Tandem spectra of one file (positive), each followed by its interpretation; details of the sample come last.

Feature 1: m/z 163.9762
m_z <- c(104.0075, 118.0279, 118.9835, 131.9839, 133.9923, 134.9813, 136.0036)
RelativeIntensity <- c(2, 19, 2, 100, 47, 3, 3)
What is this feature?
Reads as nickel adduct ion (NiC7H6O+). A better scan would help confirm this. Retention 17.6 min.

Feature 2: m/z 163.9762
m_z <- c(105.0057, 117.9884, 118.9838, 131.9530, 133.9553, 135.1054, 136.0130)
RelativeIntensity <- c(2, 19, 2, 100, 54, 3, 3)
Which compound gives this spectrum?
Reads as inorganic or metal-containing ion. A better scan would help confirm this. Retention 17.6 min.

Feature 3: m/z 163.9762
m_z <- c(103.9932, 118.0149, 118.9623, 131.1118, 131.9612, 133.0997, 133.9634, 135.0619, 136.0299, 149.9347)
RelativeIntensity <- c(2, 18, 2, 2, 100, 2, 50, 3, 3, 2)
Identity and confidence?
Reads as inorganic or metal-containing ion. A better scan would help confirm this. Retention 17.6 min.

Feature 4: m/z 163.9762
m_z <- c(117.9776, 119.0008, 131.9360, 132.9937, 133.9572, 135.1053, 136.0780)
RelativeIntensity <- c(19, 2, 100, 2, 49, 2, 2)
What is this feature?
Reads as inorganic or metal-containing ion. A better scan would help confirm this. Retention 17.6 min.

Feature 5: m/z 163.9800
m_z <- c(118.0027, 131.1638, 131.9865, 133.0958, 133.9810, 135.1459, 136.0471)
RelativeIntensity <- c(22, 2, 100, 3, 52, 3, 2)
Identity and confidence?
Reads as inorganic or metal-containing ion. A better scan would help confirm this. Retention 17.6 min.

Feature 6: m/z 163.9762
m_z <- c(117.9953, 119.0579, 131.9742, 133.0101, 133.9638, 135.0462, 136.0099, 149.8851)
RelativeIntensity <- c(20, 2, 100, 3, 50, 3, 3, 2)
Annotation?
Reads as inorganic or metal-containing ion. A better scan would help confirm this. Retention 17.7 min.

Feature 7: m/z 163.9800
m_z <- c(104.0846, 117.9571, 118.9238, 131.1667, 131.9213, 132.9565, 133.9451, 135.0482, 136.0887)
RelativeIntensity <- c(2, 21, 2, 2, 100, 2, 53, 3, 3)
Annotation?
Reads as inorganic or metal-containing ion. A better scan would help confirm this. Retention 17.7 min.

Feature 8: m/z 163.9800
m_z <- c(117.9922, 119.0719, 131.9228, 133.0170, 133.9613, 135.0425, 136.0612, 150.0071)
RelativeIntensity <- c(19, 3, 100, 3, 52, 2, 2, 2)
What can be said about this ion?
Reads as inorganic or metal-containing ion. A better scan would help confirm this. Retention 17.7 min.

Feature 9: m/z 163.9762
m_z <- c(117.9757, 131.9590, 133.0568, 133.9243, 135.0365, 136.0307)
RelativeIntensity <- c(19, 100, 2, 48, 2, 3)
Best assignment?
Reads as inorganic or metal-containing ion. A better scan would help confirm this. Retention 17.7 min.

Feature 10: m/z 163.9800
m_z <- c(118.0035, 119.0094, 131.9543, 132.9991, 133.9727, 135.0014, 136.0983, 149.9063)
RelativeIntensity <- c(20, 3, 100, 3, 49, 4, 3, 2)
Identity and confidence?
Reads as iron adduct ion (FeC6H6NO+). A better scan would help confirm this. Retention 17.7 min.

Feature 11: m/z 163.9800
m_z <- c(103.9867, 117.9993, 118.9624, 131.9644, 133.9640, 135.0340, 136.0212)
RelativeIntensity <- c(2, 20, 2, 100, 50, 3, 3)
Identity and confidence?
Reads as inorganic or metal-containing ion. A better scan would help confirm this. Retention 17.7 min.

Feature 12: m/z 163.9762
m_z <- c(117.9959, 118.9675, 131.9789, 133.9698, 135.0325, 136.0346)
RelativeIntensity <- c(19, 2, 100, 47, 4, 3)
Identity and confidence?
Reads as inorganic or metal-containing ion. A better scan would help confirm this. Retention 17.8 min.

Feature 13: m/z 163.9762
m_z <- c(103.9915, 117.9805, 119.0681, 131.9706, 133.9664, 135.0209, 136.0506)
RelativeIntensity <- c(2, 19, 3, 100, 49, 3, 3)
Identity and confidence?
Reads as inorganic or metal-containing ion. A better scan would help confirm this. Retention 17.8 min.

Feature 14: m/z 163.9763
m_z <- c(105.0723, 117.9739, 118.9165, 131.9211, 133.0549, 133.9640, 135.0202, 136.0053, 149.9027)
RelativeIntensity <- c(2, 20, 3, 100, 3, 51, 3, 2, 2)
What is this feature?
Reads as inorganic or metal-containing ion. A better scan would help confirm this. Retention 17.8 min.

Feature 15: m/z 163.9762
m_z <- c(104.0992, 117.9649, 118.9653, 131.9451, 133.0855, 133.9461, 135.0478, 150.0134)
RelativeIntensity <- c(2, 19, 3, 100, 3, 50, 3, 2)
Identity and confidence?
Reads as inorganic or metal-containing ion. A better scan would help confirm this. Retention 17.8 min.

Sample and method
Organism or sample type: Homo sapiens
Instrument: LTQ Orbitrap Velos (Thermo Scientific)
Preparation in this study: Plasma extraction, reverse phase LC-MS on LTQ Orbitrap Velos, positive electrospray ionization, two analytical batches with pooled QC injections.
Material: maternal plasma
Project: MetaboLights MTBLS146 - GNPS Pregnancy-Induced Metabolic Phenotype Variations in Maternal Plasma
